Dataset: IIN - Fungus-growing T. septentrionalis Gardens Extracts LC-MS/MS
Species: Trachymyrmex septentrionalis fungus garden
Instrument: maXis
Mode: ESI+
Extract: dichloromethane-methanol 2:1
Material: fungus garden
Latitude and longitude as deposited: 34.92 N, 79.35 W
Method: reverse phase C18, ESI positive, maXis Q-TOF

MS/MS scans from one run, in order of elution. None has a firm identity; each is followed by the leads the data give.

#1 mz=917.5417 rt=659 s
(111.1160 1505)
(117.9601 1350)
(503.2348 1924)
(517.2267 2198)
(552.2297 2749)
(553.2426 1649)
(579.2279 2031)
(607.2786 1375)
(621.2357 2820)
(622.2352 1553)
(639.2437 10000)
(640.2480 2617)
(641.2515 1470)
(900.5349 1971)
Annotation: Tentative composition C55H73N4O8+. Likely class: Tetrapyrroles and derivatives.

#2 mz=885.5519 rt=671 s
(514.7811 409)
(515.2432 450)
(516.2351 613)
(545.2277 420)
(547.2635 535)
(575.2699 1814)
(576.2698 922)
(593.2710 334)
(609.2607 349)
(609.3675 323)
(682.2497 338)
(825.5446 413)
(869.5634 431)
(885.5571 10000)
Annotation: Tentative composition C55H73N4O6+. This spectrum alone may not be enough to confirm it.

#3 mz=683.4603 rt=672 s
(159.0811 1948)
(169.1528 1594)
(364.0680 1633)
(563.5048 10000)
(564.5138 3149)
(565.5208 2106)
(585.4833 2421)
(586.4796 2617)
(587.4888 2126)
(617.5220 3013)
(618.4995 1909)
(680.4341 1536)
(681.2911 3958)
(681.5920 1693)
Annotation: Neutral losses: H3PO4 to 585.4833. Likely the lipid PA 33:1 (C36H69O8P, [M+Na]+).

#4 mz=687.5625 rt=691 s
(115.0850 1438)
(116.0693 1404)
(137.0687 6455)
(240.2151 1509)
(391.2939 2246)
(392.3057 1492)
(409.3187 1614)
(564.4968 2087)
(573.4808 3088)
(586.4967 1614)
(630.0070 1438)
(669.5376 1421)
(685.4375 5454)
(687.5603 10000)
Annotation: Likely formula C40H76N2O5 ([M+Na]+, ion C40H76N2NaO5+). Another ion of the same compound would help confirm this.

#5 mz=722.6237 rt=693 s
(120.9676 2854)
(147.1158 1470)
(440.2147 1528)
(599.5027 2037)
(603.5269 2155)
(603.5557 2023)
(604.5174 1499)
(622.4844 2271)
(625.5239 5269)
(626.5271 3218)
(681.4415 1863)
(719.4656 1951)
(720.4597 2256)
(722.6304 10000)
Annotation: Composition C42H85NNaO6+; not identified further. Another ion of the same compound would help confirm this.

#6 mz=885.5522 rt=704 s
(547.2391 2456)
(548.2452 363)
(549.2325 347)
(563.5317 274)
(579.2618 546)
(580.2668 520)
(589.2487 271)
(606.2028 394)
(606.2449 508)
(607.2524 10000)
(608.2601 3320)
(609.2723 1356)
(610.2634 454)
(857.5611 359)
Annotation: Likely formula C55H72N4O6 ([M+H]+, ion C55H73N4O6+). Likely class: Tetrapyrroles and derivatives.
Chance of each structure for C55H72N4O6 [M+H]+: 30% C=CC1=C(C)C2=NC1=CC1=NC(=C(CC)C1=CO)C=c1[nH]c3c(c1C)C(=O)C(C(=O)OC)C=3C1=NC(=C2)C(C)C1CCC(=O)OCC=C(C)CCCC(C)CCCC(C)CCCC(C)C | 7% C=CC1=C(C)C2=NC1=CC1=NC(=CC3=NC4=C(C5=NC(=C2)C(C)C5CCC(=O)OCC=C(C)CCCC(C)CCCC(C)CCCC(C)C)C(O)(C(=O)OC)C(=O)C4=C3C)C(CC)=C1C | 4% C=CC1=C2C=C3N=C(C=c4[nH]c5c(c4C)C(=O)C(C(=O)OC)C=5C4=NC(=CC(=N2)C1=CO)C(C)C4CCC(=O)OCC=C(C)CCCC(C)CCCC(C)CCCC(C)C)C(CC)=C3C | 59% not listed

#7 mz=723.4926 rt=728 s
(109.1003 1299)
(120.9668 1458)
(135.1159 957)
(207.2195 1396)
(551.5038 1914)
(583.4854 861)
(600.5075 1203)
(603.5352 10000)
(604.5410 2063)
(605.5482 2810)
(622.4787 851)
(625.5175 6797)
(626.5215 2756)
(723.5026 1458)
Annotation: Neutral losses: H3PO4 to 625.5175. Likely the lipid PA 36:2 (C39H73O8P, [M+Na]+).

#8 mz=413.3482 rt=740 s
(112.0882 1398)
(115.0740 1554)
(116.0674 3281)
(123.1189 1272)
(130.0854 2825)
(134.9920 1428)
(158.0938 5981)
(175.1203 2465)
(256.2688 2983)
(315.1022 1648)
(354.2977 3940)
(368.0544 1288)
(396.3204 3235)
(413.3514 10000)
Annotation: Neutral losses: NH3 to 396.3204. Likely C16:0 N-Acyl Arginine, CCCCCCCCCCCCCCCC(=O)NC(CCCN=C(N)N)C(=O)O or a close isomer (C22H44N4O3, [M+H]+). Likely class: Carboxylic acids and derivatives.
Chance of each structure for C22H44N4O3 [M+H]+: 34% C16:0 N-Acyl Arginine, CCCCCCCCCCCCCCCC(=O)NC(CCCN=C(N)N)C(=O)O | 66% not listed
